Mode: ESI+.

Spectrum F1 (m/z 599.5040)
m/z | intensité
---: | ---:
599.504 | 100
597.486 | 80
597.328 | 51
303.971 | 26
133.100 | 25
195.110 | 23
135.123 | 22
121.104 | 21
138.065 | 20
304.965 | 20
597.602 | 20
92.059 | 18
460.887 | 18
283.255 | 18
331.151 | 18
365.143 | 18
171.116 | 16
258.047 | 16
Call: Assigned ions: 171.116 C13H15+, 133.100 C10H13+. Best ion formula, uncertain: C39H67O4+. Much of the strong signal is not assigned to this ion. RT 12.7 min.

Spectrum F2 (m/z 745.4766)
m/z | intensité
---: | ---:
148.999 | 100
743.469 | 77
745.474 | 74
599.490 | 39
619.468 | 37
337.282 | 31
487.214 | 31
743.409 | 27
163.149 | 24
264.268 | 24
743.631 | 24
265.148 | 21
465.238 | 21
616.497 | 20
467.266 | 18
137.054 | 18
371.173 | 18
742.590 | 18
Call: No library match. Formula: undetermined. RT 13.3 min.

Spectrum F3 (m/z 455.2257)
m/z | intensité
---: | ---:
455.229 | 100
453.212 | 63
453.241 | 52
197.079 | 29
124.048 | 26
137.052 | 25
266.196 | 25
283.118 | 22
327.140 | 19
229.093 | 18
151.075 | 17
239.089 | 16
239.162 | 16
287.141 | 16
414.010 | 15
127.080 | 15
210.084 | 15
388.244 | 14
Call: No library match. Formula: undetermined. RT 13.6 min.

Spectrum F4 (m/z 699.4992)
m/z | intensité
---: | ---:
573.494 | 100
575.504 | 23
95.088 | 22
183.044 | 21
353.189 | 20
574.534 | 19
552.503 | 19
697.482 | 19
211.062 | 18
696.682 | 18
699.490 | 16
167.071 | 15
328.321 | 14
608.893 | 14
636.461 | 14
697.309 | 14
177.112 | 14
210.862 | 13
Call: Best ion formula, uncertain: C39H72O8P+. This scan alone may not settle the call. RT 13.7 min.

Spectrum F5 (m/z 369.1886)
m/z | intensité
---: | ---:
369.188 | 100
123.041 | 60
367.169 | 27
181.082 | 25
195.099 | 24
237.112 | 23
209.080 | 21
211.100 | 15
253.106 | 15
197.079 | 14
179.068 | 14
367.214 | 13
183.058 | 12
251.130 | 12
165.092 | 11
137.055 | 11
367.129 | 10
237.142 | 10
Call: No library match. Formula: undetermined. RT 13.7 min.

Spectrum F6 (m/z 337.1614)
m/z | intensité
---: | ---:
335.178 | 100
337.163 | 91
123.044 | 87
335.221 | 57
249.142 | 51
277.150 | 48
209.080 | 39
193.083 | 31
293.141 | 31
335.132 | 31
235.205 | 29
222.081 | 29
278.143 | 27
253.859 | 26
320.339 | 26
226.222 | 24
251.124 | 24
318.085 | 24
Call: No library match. Formula: undetermined. RT 14.1 min.

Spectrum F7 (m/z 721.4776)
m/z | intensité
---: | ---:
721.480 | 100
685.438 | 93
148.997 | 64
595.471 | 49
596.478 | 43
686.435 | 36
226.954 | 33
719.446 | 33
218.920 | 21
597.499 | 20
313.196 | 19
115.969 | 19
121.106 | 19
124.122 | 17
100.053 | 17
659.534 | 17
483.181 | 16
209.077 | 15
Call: Best ion formula, uncertain: C39H71NaO8P+. This scan alone may not settle the call. RT 14.5 min.

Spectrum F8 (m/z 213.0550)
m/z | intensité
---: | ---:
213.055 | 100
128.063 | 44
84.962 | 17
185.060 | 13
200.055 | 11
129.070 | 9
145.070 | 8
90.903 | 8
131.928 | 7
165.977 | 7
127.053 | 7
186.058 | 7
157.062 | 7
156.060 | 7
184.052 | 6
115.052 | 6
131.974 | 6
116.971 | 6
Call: Main product ions: 185.060 C12H9O2+, 129.070 C10H9+, 127.053 C10H7+. Best ion formula, uncertain: C13H9O3+. RT 15.0 min.

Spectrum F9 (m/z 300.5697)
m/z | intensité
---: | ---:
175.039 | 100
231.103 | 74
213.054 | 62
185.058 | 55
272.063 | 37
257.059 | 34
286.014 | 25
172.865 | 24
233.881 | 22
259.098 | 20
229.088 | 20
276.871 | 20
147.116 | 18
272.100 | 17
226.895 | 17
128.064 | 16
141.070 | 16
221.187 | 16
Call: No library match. Formula: undetermined. RT 15.0 min.

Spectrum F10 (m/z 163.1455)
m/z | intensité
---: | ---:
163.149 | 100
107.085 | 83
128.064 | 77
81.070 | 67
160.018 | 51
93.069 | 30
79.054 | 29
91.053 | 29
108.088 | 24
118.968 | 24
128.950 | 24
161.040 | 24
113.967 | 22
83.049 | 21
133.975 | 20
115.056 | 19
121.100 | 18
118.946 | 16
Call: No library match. Formula: undetermined. Low-mass fragments fit 121.100 C9H13+, 107.085 C8H11+, 91.053 C7H7+. Commonly read as 91.053 (benzyl or tropylium), though other structures fit. RT 15.0 min.

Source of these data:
Instrument: maXis 4G
Study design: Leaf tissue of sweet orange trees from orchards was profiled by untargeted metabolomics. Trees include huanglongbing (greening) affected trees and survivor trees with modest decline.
Sample: run type: blank; method: maXis 4G LC-MS
Study: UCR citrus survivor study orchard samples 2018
